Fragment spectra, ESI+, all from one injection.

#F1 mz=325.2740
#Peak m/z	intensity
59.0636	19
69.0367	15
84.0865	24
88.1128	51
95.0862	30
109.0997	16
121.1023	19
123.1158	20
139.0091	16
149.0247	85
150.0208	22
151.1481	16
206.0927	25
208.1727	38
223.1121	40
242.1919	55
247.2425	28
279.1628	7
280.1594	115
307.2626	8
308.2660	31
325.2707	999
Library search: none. No confident formula. Low-mass fragments fit 151.1481 C11H19+, 95.0862 C7H11+, 88.1128 C5H14N+. Eluted at 2.9 min.

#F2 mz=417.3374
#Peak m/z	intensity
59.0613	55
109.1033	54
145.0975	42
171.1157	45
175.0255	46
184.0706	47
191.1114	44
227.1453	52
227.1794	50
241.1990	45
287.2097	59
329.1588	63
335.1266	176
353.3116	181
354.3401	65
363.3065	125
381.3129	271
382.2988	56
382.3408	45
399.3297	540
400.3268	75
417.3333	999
C27H45O3+; most likely C27H44O3 as [M+H]+. No structure assigned. Eluted at 2.9 min.

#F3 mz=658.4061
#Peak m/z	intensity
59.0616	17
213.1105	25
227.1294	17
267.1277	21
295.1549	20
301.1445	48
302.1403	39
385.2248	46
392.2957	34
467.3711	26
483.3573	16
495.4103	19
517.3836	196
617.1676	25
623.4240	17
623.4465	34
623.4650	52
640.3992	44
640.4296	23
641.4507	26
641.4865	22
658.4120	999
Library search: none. Formula candidates: C36H56N3O8+ (score 0.15, explains 60%). Eluted at 2.9 min.

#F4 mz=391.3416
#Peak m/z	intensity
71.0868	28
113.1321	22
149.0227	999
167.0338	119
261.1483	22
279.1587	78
Tentative composition C22H47O5+. This spectrum alone may not be enough to confirm it. Eluted at 3.0 min.

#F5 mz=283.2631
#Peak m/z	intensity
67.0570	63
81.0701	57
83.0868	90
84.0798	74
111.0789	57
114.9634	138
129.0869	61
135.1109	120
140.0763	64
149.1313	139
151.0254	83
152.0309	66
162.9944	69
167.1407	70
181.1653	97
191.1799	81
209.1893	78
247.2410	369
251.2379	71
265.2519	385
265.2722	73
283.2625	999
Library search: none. No confident formula. Neutral losses: H2O to 265.2519, CH4O to 251.2379, 2 H2O to 247.2410. Low-mass fragments fit 81.0701 C6H9+. Eluted at 3.0 min.

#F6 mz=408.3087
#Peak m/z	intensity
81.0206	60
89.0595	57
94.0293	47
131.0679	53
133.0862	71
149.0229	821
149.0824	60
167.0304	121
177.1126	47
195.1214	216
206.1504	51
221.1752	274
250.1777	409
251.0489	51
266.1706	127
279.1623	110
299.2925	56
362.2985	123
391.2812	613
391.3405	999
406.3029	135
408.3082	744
Tentative composition C24H42NO4+. This scan alone may not settle the call. Eluted at 3.0 min.

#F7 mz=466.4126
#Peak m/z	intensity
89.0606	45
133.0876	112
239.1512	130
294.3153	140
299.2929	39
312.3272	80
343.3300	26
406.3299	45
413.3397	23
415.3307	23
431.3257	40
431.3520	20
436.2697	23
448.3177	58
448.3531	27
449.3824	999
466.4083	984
Tentatively CCCCCCCCCCCCCCCOCCOCCOCCOCCOCCO or a related isomer (C25H52O6, [M+NH4]+). Class: Organooxygen compounds. Eluted at 3.0 min.
Possible structures for C25H52O6 [M+NH4]+ (probability): 0.53 CCCCCCCCCCCCCCCOCCOCCOCCOCCOCCO; 0.47 other

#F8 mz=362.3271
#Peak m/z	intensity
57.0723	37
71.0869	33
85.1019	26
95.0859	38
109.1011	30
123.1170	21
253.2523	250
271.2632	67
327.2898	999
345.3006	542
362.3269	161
Likely the lipid MG 17:0 (C20H40O4, [M+NH4]+). Eluted at 3.1 min.

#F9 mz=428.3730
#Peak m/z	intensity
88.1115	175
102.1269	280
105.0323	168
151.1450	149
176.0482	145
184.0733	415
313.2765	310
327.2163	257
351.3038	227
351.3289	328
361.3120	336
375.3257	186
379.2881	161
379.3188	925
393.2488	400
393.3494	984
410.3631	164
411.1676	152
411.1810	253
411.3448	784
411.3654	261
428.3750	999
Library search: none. No confident formula. Neutral losses: NH3 to 411.3448, H2O to 410.3631. Low-mass fragments fit 102.1269 C6H16N+, 88.1115 C5H14N+. Eluted at 3.1 min.

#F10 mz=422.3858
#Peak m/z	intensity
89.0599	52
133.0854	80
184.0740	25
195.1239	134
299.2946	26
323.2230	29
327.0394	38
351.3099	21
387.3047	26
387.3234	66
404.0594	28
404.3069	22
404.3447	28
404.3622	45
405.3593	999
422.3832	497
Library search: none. No confident formula. Neutral losses: NH3 to 405.3593. Low-mass fragments fit 89.0599 C4H9O2+. Eluted at 3.1 min.

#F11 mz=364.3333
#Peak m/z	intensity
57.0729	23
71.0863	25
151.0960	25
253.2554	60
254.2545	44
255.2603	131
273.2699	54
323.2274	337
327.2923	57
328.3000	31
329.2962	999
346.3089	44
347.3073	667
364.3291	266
Tentative composition C20H44NO4+. What was isolated is the M+2 isotope of that ion. Eluted at 3.2 min.

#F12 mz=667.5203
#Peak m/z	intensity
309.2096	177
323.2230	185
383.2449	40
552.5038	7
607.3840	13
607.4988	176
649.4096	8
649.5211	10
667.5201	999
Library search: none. Formula candidates: C36H77O6P2+ (score 0.18, explains 84%). Neutral losses: C2H4O2 to 607.4988. Eluted at 3.2 min.

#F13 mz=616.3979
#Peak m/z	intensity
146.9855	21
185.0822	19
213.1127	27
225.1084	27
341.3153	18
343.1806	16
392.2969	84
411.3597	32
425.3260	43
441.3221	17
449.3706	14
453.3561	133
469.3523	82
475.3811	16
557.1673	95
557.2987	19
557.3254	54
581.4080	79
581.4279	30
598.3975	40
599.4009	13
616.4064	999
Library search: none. No confident formula. Neutral losses: C3H9N to 557.3254, C2H8NO4P to 475.3811. Eluted at 3.2 min.

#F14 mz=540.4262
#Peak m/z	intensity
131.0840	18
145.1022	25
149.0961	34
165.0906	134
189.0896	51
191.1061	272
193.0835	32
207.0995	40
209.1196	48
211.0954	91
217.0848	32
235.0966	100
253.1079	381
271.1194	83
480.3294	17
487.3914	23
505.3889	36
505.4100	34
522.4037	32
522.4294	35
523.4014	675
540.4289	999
Tentative composition C31H58NO6+. Eluted at 3.3 min.

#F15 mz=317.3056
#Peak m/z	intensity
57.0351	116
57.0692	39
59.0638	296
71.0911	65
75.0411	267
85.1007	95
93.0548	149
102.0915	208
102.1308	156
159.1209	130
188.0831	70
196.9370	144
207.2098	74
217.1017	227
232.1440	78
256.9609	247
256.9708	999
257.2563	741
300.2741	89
Tentative composition C19H41O3+. Eluted at 3.3 min.

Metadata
Sample origin: Mus musculus
This injection: method: QTOF positive mode; genotype: RAGE knockout; material: macrophages
Project: Metabolomics Workbench ST000684 - GNPS - Effect of fatty acids on macrophage (wild type versus knockout) lipid levels
